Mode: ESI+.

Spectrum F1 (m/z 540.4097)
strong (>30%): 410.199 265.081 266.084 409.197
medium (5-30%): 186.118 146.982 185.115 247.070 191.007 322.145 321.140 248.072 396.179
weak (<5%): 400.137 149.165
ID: Ion formula C27H58NO9+; adduct and structure open. This scan alone may not settle the call. Some main peaks are unassigned, so the spectrum may be mixed. Retention 17.9 min.

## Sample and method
Source given for the study: environmental samples
Instrument: Q Exactive
Preparation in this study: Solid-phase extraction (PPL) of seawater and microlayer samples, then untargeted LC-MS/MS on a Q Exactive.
Setting: seaspray mesocosm
Extract: solid-phase extraction (PPL)
Material: dissolved organic matter
Dataset: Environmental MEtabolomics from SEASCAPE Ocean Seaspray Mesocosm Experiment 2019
